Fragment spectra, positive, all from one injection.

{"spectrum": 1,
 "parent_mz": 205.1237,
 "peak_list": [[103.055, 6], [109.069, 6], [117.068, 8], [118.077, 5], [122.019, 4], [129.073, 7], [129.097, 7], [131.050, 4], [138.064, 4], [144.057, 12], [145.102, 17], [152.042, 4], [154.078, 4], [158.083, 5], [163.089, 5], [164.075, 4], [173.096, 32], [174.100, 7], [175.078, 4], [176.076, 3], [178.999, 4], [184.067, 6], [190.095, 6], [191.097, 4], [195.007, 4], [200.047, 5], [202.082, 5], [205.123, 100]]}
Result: Composition C13H17O2+; not identified further. A better scan would help confirm this. Eluted at 244 s.

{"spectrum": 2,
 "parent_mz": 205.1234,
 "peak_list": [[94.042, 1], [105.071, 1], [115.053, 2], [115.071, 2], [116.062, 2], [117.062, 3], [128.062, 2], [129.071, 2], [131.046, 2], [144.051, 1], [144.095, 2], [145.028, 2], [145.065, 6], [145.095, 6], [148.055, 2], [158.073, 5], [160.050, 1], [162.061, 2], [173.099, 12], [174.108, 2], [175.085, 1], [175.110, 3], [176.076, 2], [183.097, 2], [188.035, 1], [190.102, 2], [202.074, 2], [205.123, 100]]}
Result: Composition C13H17O2+; not identified further. A better scan would help confirm this. Eluted at 246 s.

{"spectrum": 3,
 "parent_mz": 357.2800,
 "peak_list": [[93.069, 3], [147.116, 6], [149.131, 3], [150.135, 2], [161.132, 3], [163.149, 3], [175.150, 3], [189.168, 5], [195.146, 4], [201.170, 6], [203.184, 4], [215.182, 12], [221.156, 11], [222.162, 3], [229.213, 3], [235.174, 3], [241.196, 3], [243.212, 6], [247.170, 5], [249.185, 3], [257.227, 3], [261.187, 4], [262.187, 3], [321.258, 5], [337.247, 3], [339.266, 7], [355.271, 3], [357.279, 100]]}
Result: Composition C24H37O2+; not identified further. Eluted at 252 s.

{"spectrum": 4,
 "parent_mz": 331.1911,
 "peak_list": [[94.038, 5], [105.070, 14, "C8H9+"], [107.047, 11], [109.044, 5], [119.049, 5, "C8H7O+"], [122.038, 6], [133.063, 25], [137.059, 100, "C8H9O2+"], [138.067, 11, "C8H10O2+•"], [139.064, 5], [139.137, 5], [142.077, 7], [144.065, 5], [147.118, 9], [157.100, 10, "C12H13+"], [175.113, 67, "C12H15O+"], [176.116, 22], [180.075, 7], [189.091, 4, "C12H13O2+"], [197.025, 9], [207.135, 50], [208.145, 6], [269.186, 5], [275.156, 5], [287.798, 6]]}
Result: [M+H]+ of C20H26O4; best candidate, uncertain: dihydroguaiaretic acid, COc1cc(CC(C)C(C)Cc2ccc(O)c(OC)c2)ccc1O. A better scan would help confirm this. Confidence 0.67. Eluted at 254 s.
Chance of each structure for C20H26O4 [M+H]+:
67% dihydroguaiaretic acid, COc1cc(CC(C)C(C)Cc2ccc(O)c(OC)c2)ccc1O
3% dimethylnordihydroguarierate acid, COc1ccc(CC(C)C(C)Cc2ccc(OC)c(O)c2)cc1O
30% none of these

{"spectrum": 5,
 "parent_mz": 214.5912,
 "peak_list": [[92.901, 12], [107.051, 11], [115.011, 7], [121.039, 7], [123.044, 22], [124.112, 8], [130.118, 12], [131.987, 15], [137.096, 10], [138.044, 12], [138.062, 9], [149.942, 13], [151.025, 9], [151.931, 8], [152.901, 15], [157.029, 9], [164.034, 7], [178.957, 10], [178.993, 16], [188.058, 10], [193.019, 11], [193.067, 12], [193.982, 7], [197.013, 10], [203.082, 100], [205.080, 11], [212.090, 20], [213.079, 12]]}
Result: No confident match or formula. Eluted at 255 s.

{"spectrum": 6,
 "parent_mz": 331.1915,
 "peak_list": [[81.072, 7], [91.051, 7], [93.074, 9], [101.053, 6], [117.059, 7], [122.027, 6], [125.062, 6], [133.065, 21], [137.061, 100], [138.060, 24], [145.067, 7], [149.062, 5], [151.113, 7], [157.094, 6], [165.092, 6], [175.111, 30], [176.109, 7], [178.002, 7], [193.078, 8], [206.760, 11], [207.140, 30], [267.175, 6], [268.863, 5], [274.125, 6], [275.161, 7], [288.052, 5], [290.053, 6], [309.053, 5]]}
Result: Composition C20H27O4+; not identified further. A better scan would help confirm this. Eluted at 255 s.

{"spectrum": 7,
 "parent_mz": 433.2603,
 "peak_list": [[119.086, 6, "C9H11+"], [121.100, 5], [135.115, 4], [159.117, 7, "C12H15+"], [165.093, 4], [169.103, 5], [173.134, 3], [175.113, 4], [175.149, 6, "C13H19+"], [193.120, 3], [271.171, 3], [281.184, 3], [281.225, 10, "C21H29+"], [309.224, 6], [327.232, 45, "C22H31O2+"], [328.235, 8], [337.216, 9, "C23H29O2+ (C2H8O4 lost)"], [341.240, 3], [355.226, 37, "C23H31O3+ (C2H6O3 lost)"], [356.233, 6], [373.239, 100, "C23H33O4+ (C2H4O2 lost)"], [374.243, 16], [375.245, 3], [383.215, 5], [401.231, 87, "C24H33O5+ (CH4O lost)"], [402.237, 22, "C24H34O5+•"], [415.248, 20, "C25H35O5+ (H2O lost)"], [433.263, 6, "precursor"]]}
Result: Likely formula C25H36O6 ([M+H]+, ion C25H37O6+). Confidence 0.88. Eluted at 257 s.

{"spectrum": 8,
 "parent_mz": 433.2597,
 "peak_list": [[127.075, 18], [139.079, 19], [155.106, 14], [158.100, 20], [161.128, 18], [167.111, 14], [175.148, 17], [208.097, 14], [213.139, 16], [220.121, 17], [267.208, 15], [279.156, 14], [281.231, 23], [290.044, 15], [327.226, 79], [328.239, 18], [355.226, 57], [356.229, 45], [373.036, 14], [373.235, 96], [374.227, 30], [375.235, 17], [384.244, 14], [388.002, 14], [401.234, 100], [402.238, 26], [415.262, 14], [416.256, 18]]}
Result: Composition C25H37O6+; not identified further. A better scan would help confirm this. Much of the strong signal is not assigned to this ion. Eluted at 258 s.

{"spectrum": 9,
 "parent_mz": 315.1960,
 "peak_list": [[79.055, 1], [119.086, 2, "C9H11+"], [128.064, 1], [131.081, 3], [143.082, 2], [145.063, 3], [147.077, 3], [157.066, 2], [165.075, 2], [173.094, 1], [179.076, 3], [182.110, 1], [187.111, 35, "C13H15O+"], [188.116, 4], [196.031, 2], [199.113, 2, "C14H15O+"], [213.125, 6], [215.055, 1], [219.108, 1], [243.050, 1], [253.199, 2], [269.194, 7], [270.183, 1], [271.207, 3, "C19H27O+ (CO2 lost)"], [275.060, 1], [279.228, 2], [313.234, 3], [315.196, 100, "precursor"]]}
Result: [M+H]+ of C20H26O3; a weak lead is CC(C)c1ccc2c(c1)C(=O)CC1C(C)(C(=O)O)CCCC21C or something close to it. Likely class: Prenol lipids. Confidence 0.59. Eluted at 269 s.
Chance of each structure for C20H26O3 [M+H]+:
45% CC(C)c1ccc2c(c1)C(=O)CC1C(C)(C(=O)O)CCCC21C
55% none of these

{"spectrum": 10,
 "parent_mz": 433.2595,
 "peak_list": [[133.100, 8], [135.119, 9], [147.122, 10], [161.132, 8, "C12H17+"], [173.134, 14], [193.125, 7], [233.143, 9], [281.229, 16], [309.222, 17, "C22H29O+"], [327.233, 73, "C22H31O2+"], [328.236, 23], [337.221, 13], [341.250, 34], [342.253, 12], [351.229, 7, "C24H31O2+ (CH6O4 lost)"], [355.228, 77, "C23H31O3+ (C2H6O3 lost)"], [357.236, 7], [369.253, 30], [373.237, 24, "C23H33O4+ (C2H4O2 lost)"], [383.225, 12], [387.255, 80, "C24H35O4+ (CH2O2 lost)"], [388.257, 36], [389.262, 11], [401.222, 7], [402.239, 10, "C24H34O5+•"], [405.142, 7], [415.248, 100, "C25H35O5+ (H2O lost)"], [416.249, 29]]}
Result: Likely formula C25H36O6 ([M+H]+, ion C25H37O6+). Confidence 0.82. Eluted at 271 s.
Chance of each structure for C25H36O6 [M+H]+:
5% COC(=O)C1(C)CCCC2(C)C1CCC13C=C(C(C)C)C(CC21)C(C(=O)O)C3C(=O)O (in silico)
4% CCC1(C(=O)O)CCCC2(C)C1CCC13C=C(C(C)C)C(CC21)C(C(=O)O)C3C(=O)O
4% COC(=O)C1C2CC3C4(C)CCCC(C)(C(=O)O)C4CCC3(C=C2C(C)C)C1C(=O)O (in silico)
3% COC(=O)C1C(C(=O)O)C2CC3C4(C)CCCC(C)(C(=O)O)C4CCC13C=C2C(C)C (in silico)
84% none of these

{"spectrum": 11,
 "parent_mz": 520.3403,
 "peak_list": [[81.070, 8, "C6H9+"], [86.094, 19], [95.095, 8], [104.105, 53], [107.087, 9], [124.981, 6], [124.999, 22, "C2H6O4P+"], [173.031, 7], [184.074, 100, "C5H15NO4P+"], [186.080, 10], [215.024, 7], [222.985, 6], [241.150, 4], [273.040, 5], [319.875, 6], [321.930, 5], [324.897, 4], [383.163, 6], [387.162, 4], [395.482, 4], [397.994, 4], [413.085, 4], [442.496, 8], [445.156, 5], [460.495, 5], [470.154, 5], [483.176, 5], [520.337, 97, "precursor"]]}
Result: Tentatively the lipid LPC 18:2 (C26H50NO7P, [M+H]+). A better scan would help confirm this. Confidence 0.54. Eluted at 271 s.

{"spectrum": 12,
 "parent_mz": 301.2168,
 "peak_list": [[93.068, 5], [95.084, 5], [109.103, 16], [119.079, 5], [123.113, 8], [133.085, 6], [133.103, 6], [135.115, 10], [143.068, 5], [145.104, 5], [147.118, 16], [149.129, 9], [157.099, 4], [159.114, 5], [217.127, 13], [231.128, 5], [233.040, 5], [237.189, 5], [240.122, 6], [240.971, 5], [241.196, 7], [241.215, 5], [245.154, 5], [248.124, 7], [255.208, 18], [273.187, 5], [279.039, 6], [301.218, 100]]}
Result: Composition C20H29O2+; not identified further. Eluted at 280 s.

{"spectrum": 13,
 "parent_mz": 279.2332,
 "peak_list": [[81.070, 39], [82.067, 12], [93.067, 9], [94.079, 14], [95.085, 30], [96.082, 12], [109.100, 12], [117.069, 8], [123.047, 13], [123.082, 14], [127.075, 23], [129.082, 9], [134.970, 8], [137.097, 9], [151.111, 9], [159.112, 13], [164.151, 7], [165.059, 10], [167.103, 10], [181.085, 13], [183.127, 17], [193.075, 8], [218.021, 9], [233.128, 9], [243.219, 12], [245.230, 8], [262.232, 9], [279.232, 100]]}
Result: Ion formula probably C18H31O2+. Eluted at 284 s.

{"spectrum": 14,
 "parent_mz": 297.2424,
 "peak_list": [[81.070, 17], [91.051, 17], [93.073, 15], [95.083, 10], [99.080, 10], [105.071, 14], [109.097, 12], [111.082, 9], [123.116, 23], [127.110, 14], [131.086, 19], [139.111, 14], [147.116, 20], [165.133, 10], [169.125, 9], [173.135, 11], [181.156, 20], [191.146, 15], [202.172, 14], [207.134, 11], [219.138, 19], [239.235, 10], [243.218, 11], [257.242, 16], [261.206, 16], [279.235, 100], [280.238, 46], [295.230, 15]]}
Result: Composition C18H33O3+; not identified further. Eluted at 315 s.

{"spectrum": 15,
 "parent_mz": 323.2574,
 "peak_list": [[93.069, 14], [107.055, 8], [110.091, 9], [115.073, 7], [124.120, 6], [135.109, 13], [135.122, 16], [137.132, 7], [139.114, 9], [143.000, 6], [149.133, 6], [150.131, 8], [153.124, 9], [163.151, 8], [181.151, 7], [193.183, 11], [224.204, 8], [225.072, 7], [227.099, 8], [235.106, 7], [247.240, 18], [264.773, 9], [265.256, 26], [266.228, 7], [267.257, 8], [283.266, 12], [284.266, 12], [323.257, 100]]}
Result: Ion formula probably C20H35O3+. Eluted at 325 s.
